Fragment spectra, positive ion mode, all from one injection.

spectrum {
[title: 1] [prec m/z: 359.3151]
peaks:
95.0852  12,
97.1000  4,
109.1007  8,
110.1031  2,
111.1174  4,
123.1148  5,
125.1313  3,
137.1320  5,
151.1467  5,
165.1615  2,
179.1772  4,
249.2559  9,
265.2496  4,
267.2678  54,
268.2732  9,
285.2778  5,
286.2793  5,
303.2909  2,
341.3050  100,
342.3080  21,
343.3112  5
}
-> Likely the lipid MG 18:0 (C21H42O4, [M+H]+). Estimated probability 0.75. Elutes at 10.1 min.
Annotated peaks: 95.0852 = C7H11+ | 109.1007 = C8H13+ | 137.1320 = C10H17+ | 249.2559 = C18H33+ (C3H10O4 lost) | 267.2678 = C18H35O+ (C3H8O3 lost) | 285.2778 = C18H37O2+ (C3H6O2 lost) | 341.3050 = C21H41O3+ (H2O lost)

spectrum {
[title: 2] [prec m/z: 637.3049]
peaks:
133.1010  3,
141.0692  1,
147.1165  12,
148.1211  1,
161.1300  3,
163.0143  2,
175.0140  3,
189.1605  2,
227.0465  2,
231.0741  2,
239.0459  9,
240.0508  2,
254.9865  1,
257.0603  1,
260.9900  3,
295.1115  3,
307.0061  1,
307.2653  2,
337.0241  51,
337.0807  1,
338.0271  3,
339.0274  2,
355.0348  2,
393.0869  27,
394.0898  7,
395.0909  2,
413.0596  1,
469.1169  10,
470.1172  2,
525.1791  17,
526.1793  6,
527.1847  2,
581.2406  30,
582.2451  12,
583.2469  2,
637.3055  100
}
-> Best ion formula, uncertain: C33H51O8P2+. Estimated probability 0.58. Elutes at 9.8 min.
Annotated peaks: 133.1010 = C10H13+ | 147.1165 = C11H15+ | 163.0143 = C5H8O4P+ | 239.0459 = C11H12O4P+ | 295.1115 = C22H15O+ | 393.0869 = C15H23O8P2+ | 469.1169 = C21H27O8P2+ (C12H24 lost) | 525.1791 = C25H35O8P2+ (C8H16 lost) | 581.2406 = C29H43O8P2+ (C4H8 lost) | 637.3055 = precursor

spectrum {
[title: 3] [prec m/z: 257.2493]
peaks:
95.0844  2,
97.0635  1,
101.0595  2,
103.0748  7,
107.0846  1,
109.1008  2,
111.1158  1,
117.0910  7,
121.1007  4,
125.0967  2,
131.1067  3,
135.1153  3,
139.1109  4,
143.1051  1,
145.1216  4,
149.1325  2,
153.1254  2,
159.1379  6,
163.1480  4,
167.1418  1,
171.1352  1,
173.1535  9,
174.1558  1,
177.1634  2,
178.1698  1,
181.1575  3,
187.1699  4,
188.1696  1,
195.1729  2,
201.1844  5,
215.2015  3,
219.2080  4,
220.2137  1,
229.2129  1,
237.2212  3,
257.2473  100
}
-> Best ion formula, uncertain: C16H33O2+. Estimated probability 0.80. Elutes at 10.0 min.
Annotated peaks: 95.0844 = C7H11+ (C9H22O2 lost) | 101.0595 = C5H9O2+ (C11H24 lost) | 103.0748 = C5H11O2+ (C11H22 lost) | 107.0846 = C8H11+ (C8H22O2 lost) | 109.1008 = C8H13+ (C8H20O2 lost) | 111.1158 = C8H15+ (C8H18O2 lost) | 117.0910 = C6H13O2+ (C10H20 lost) | 121.1007 = C9H13+ (C7H20O2 lost) | 125.0967 = C8H13O+ (C8H20O lost) | 131.1067 = C7H15O2+ (C9H18 lost) | 139.1109 = C9H15O+ (C7H18O lost) | 145.1216 = C8H17O2+ (C8H16 lost) | 159.1379 = C9H19O2+ (C7H14 lost) | 173.1535 = C10H21O2+ (C6H12 lost) | 177.1634 = C13H21+ (C3H12O2 lost) | 187.1699 = C11H23O2+ (C5H10 lost) | 195.1729 = C13H23O+ (C3H10O lost) | 201.1844 = C12H25O2+ (C4H8 lost) | 215.2015 = C13H27O2+ (C3H6 lost) | 257.2473 = precursor
Chance of each structure for C16H32O2 [M+H]+: 0.18 Methyl pentadecanoate, CCCCCCCCCCCCCCC(=O)OC | 0.82 other

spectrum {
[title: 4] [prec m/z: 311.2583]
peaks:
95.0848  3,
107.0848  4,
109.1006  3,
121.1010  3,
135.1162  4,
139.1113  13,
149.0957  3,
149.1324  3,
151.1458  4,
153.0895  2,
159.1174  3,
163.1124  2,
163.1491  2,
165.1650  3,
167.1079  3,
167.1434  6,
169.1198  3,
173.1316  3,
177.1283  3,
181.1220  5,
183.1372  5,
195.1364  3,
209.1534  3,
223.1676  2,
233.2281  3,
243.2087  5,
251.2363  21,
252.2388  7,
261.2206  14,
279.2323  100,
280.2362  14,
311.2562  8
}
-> A weak lead: FA 18:2;O methyl ester, C19H34O3, [M+H]+. Estimated probability 0.56. Elutes at 9.4 min.
Annotated peaks: 135.1162 = C10H15+ (C9H20O3 lost) | 139.1113 = C9H15O+ (C10H20O2 lost) | 167.1434 = C11H19O+ (C8H16O2 lost) | 181.1220 = C11H17O2+ (C8H18O lost) | 183.1372 = C11H19O2+ (C8H16O lost) | 251.2363 = C17H31O+ (C2H4O2 lost) | 261.2206 = C18H29O+ (CH6O2 lost) | 279.2323 = C18H31O2+ (CH4O lost) | 311.2562 = precursor

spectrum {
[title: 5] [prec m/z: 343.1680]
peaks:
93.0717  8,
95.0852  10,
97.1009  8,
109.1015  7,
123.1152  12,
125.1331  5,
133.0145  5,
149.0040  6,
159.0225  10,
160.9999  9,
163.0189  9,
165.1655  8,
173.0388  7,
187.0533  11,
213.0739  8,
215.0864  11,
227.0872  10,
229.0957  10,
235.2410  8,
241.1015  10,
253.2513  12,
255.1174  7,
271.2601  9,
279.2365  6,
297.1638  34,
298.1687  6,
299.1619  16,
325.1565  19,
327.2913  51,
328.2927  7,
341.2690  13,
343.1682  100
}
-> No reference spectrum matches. No formula scored well. Mass differences fit H2O to 325.1565. By mass alone: 125.1331 C9H17+, 109.1015 C8H13+, 97.1009 C7H13+, 95.0852 C7H11+. Elutes at 9.6 min.

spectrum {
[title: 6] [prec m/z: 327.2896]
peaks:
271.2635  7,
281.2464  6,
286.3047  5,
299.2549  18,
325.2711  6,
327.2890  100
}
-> Best ion formula, uncertain: C20H39O3+. Elutes at 9.8 min.

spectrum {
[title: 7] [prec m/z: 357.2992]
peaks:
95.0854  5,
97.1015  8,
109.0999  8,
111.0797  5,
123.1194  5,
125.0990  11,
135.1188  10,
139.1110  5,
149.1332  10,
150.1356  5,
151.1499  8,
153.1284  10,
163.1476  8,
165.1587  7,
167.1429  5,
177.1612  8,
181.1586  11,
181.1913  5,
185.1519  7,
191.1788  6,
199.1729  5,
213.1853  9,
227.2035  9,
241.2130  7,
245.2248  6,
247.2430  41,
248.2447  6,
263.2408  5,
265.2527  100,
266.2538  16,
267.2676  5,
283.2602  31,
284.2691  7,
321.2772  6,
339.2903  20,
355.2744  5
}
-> A weak lead: MG 18:1, C21H40O4, [M+H]+. Estimated probability 0.59. Elutes at 9.9 min.
Annotated peaks: 95.0854 = C7H11+ | 97.1015 = C7H13+ | 111.0797 = C7H11O+ | 139.1110 = C9H15O+ | 149.1332 = C11H17+ | 163.1476 = C12H19+ (C9H22O4 lost) | 167.1429 = C11H19O+ (C10H22O3 lost) | 181.1586 = C12H21O+ (C9H20O3 lost) | 191.1788 = C14H23+ (C7H18O4 lost) | 213.1853 = C13H25O2+ (C8H16O2 lost) | 245.2248 = C18H29+ (C3H12O4 lost) | 247.2430 = C18H31+ (C3H10O4 lost) | 265.2527 = C18H33O+ (C3H8O3 lost) | 267.2676 = C18H35O+ (C3H6O3 lost) | 321.2772 = C21H37O2+ (2 H2O lost) | 339.2903 = C21H39O3+ (H2O lost)

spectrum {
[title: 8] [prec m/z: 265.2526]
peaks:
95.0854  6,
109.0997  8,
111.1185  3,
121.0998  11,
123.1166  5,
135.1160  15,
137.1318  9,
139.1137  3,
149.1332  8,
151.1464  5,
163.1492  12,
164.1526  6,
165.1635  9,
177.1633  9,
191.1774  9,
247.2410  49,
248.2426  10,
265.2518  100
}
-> The ion is C18H33O+. Likely class: Fatty Acyls. Estimated probability 1.00. Elutes at 10.1 min.
Annotated peaks: 95.0854 = C7H11+ (C11H22O lost) | 123.1166 = C9H15+ (C9H18O lost) | 135.1160 = C10H15+ (C8H18O lost) | 137.1318 = C10H17+ (C8H16O lost) | 149.1332 = C11H17+ (C7H16O lost) | 165.1635 = C12H21+ (C6H12O lost) | 177.1633 = C13H21+ (C5H12O lost) | 247.2410 = C18H31+ (H2O lost) | 265.2518 = precursor

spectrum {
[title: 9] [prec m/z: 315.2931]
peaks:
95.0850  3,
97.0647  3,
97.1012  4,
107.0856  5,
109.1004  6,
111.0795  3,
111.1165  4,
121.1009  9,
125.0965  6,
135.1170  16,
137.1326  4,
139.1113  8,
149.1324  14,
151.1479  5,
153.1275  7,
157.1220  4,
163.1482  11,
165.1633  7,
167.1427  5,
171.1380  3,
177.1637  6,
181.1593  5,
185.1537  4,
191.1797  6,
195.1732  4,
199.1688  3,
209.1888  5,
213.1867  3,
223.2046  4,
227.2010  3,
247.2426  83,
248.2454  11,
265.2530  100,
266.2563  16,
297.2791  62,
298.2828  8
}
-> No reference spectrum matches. No formula scored well. By mass alone: 109.1004 C8H13+, 107.0856 C8H11+. Elutes at 9.6 min.

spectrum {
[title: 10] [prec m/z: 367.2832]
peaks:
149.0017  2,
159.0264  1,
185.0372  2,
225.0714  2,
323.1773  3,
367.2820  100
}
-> The ion is C20H40NaO4+. This ion alone may not settle the call. Elutes at 9.8 min.

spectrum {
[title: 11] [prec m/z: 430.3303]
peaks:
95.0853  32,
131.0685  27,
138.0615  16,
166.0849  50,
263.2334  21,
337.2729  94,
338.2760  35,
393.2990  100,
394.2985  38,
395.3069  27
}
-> The ion is C27H44NO3+. This scan alone may not settle the call. Elutes at 10.1 min.

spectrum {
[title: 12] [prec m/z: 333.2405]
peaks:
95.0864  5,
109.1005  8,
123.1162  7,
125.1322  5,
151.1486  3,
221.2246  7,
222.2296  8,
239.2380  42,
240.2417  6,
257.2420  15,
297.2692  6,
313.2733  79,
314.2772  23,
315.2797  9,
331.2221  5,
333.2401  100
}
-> Best ion formula, uncertain: C19H34NaO3+. This ion alone may not settle the call. Elutes at 9.3 min.

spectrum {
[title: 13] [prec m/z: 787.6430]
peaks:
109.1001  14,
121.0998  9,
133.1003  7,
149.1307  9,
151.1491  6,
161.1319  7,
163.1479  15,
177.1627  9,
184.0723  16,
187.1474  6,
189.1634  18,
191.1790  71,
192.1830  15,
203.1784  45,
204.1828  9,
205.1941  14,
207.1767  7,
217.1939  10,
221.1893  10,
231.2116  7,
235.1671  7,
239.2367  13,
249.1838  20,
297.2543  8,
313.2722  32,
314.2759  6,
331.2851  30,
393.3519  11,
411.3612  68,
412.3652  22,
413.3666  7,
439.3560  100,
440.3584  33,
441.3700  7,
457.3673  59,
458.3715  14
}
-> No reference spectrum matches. No formula scored well. By mass alone: 163.1479 C12H19+, 161.1319 C12H17+, 133.1003 C10H13+. Elutes at 9.3 min.

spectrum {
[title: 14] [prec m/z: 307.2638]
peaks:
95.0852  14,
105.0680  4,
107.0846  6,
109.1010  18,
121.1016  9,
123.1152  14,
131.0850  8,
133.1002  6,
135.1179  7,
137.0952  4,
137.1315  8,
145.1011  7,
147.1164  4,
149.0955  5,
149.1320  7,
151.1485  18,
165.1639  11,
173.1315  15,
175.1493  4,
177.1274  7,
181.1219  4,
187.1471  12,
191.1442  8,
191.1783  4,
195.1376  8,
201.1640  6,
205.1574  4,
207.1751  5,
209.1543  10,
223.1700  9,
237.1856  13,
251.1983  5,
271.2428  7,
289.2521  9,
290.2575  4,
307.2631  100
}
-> Likely formula C20H34O2 ([M+H]+, ion C20H35O2+). Estimated probability 0.77. Elutes at 9.8 min.
Annotated peaks: 95.0852 = C7H11+ | 107.0846 = C8H11+ | 109.1010 = C8H13+ (C12H22O2 lost) | 121.1016 = C9H13+ (C11H22O2 lost) | 131.0850 = C10H11+ (C10H24O2 lost) | 133.1002 = C10H13+ (C10H22O2 lost) | 137.0952 = C9H13O+ (C11H22O lost) | 137.1315 = C10H17+ (C10H18O2 lost) | 145.1011 = C11H13+ (C9H22O2 lost) | 147.1164 = C11H15+ (C9H20O2 lost) | 149.0955 = C10H13O+ (C10H22O lost) | 149.1320 = C11H17+ (C9H18O2 lost) | 151.1485 = C11H19+ (C9H16O2 lost) | 165.1639 = C12H21+ (C8H14O2 lost) | 177.1274 = C12H17O+ (C8H18O lost) | 181.1219 = C11H17O2+ (C9H18 lost) | 191.1783 = C14H23+ (C6H12O2 lost) | 195.1376 = C12H19O2+ (C8H16 lost) | 205.1574 = C14H21O+ (C6H14O lost) | 207.1751 = C14H23O+ (C6H12O lost) | 209.1543 = C13H21O2+ (C7H14 lost) | 223.1700 = C14H23O2+ (C6H12 lost) | 237.1856 = C15H25O2+ (C5H10 lost) | 271.2428 = C20H31+ (2 H2O lost) | 289.2521 = C20H33O+ (H2O lost) | 307.2631 = precursor

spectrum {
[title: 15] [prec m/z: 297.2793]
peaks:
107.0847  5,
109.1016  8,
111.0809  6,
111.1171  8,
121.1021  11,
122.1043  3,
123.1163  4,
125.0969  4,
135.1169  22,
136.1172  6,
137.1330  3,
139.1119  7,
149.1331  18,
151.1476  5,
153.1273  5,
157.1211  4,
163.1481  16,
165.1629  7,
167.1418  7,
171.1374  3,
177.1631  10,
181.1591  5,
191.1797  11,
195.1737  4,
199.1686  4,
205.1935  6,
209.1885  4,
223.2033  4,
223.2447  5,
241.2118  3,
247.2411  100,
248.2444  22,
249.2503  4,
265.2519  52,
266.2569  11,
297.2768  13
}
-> Likely formula C19H36O2 ([M+H]+, ion C19H37O2+). Estimated probability 0.96. Elutes at 9.5 min.
Annotated peaks: 107.0847 = C8H11+ (C11H26O2 lost) | 109.1016 = C8H13+ (C11H24O2 lost) | 111.0809 = C7H11O+ (C12H26O lost) | 111.1171 = C8H15+ (C11H22O2 lost) | 123.1163 = C9H15+ (C10H22O2 lost) | 125.0969 = C8H13O+ (C11H24O lost) | 135.1169 = C10H15+ (C9H22O2 lost) | 139.1119 = C9H15O+ (C10H22O lost) | 149.1331 = C11H17+ (C8H20O2 lost) | 151.1476 = C11H19+ (C8H18O2 lost) | 153.1273 = C10H17O+ (C9H20O lost) | 157.1211 = C9H17O2+ (C10H20 lost) | 163.1481 = C12H19+ (C7H18O2 lost) | 165.1629 = C12H21+ (C7H16O2 lost) | 167.1418 = C11H19O+ (C8H18O lost) | 181.1591 = C12H21O+ (C7H16O lost) | 195.1737 = C13H23O+ (C6H14O lost) | 199.1686 = C12H23O2+ (C7H14 lost) | 209.1885 = C14H25O+ (C5H12O lost) | 247.2411 = C18H31+ (CH6O2 lost) | 265.2519 = C18H33O+ (CH4O lost) | 297.2768 = precursor

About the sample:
Organism or sample type: Homo sapiens
Acquired on: maXis
Study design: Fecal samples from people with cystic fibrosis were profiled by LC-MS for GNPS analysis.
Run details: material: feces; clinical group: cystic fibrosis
Title: CF Fecal study
